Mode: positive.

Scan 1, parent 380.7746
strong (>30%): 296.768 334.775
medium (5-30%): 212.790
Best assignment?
Likely inorganic or metal-containing ion. It comes off at 677 s. Energy setting: 35.

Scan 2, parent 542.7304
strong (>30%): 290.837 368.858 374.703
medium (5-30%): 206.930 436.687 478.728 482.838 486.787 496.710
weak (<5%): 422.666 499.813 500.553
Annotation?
Likely inorganic or metal-containing ion. It comes off at 677 s. Energy setting: 35.

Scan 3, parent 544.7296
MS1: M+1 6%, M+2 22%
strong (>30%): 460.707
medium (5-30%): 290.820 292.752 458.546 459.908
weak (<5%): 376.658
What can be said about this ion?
Likely inorganic or metal-containing ion. It comes off at 689 s. Energy setting: 35.

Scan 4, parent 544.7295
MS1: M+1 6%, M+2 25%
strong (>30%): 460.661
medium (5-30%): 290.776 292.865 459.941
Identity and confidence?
Likely inorganic or metal-containing ion. It comes off at 697 s. Energy setting: 35.

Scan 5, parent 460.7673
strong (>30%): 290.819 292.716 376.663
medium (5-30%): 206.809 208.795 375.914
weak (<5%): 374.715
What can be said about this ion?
Likely inorganic or metal-containing ion. It comes off at 699 s. Energy setting: 35.

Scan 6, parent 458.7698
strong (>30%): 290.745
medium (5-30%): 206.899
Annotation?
Likely inorganic or metal-containing ion. It comes off at 702 s. Energy setting: 35.

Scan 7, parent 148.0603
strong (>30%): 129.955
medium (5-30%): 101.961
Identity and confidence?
Best ion formula, uncertain: C5H10NO4+. This scan alone may not settle the call. Much of the strong signal is not assigned to this ion. It comes off at 717 s. Energy setting: 35.

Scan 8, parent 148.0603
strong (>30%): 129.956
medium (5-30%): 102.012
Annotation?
Best ion formula, uncertain: C5H10NO4+. Much of the strong signal is not assigned to this ion. It comes off at 719 s. Energy setting: 35.

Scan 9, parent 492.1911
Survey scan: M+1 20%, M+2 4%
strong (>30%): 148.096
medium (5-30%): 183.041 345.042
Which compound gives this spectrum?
Not annotated. It comes off at 726 s. Energy setting: 35.

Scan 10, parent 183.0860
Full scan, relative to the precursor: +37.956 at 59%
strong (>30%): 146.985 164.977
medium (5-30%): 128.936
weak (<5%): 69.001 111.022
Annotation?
Best ion formula, uncertain: C6H15O6+. Much of the strong signal is not assigned to this ion. It comes off at 727 s. Energy setting: 35.

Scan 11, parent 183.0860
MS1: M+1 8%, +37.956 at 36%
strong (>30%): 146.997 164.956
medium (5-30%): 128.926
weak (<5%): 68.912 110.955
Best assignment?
The ion is C6H15O6+. This scan alone may not settle the call. Much of the strong signal is not assigned to this ion. It comes off at 729 s. Energy setting: 35.

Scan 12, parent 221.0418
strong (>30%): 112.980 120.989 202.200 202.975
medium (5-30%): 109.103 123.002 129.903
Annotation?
The ion is C6H14KO6+. This ion alone may not settle the call. Much of the strong signal is not assigned to this ion. It comes off at 732 s. Energy setting: 35.

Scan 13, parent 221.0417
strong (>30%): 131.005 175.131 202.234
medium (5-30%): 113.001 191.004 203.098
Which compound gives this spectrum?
Best ion formula, uncertain: C6H14KO6+. This ion alone may not settle the call. Much of the strong signal is not assigned to this ion. It comes off at 735 s. Energy setting: 35.

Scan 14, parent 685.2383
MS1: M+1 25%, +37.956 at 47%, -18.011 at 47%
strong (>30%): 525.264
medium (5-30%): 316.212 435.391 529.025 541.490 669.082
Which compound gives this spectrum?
Ranked ion formulas (unconfirmed): C37H37N2O11+, score 0.14. It comes off at 755 s. Energy setting: 35.

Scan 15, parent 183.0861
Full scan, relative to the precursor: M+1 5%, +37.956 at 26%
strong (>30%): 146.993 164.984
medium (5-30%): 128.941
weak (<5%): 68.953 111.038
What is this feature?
The ion is C6H15O6+. This scan alone may not settle the call. Much of the strong signal is not assigned to this ion. It comes off at 757 s. Energy setting: 35.

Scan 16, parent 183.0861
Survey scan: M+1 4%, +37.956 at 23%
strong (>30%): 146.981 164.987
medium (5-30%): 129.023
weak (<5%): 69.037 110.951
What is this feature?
The ion is C6H15O6+. This scan alone may not settle the call. Much of the strong signal is not assigned to this ion. It comes off at 759 s. Energy setting: 35.

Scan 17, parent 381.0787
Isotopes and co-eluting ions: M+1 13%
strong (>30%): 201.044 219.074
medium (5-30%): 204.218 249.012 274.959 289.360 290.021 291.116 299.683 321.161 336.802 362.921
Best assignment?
Ranked ion formulas (unconfirmed): C13H23N2O5P2S+, score 0.19. It comes off at 762 s. Energy setting: 35.

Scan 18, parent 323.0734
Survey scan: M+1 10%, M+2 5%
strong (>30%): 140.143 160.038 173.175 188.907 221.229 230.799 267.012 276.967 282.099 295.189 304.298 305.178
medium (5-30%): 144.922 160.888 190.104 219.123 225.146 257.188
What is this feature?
Neutral losses: C4H8 to 267.012. It comes off at 763 s. Energy setting: 35.

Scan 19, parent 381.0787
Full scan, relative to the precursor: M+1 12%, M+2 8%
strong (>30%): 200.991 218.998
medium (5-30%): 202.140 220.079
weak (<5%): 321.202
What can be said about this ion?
Likely inorganic or metal-containing ion. This scan alone may not settle the call. It comes off at 785 s. Energy setting: 35.

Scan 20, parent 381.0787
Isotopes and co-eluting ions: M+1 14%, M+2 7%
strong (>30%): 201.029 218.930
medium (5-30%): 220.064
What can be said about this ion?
Likely inorganic or metal-containing ion. This scan alone may not settle the call. It comes off at 788 s. Energy setting: 35.

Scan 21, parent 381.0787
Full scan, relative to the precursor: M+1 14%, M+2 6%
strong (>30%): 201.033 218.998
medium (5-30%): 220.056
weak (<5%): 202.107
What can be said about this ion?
Likely inorganic or metal-containing ion. This scan alone may not settle the call. It comes off at 794 s. Energy setting: 35.

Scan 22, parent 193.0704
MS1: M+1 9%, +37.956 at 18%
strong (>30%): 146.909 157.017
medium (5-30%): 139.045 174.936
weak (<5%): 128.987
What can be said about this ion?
Best ion formula, uncertain: C7H13O6+. Much of the strong signal is not assigned to this ion. It comes off at 812 s. Energy setting: 35.

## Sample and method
Listed for the study as a whole: Petroselinum crispum, blank sample
Instrument: LTQ-FT (Thermo Fisher Scientific)
This injection: treatment: cultivation shelf grown, 34S labeled; cultivar: Paramount; tissue: shoot
Title: LC-MS analysis of parsley
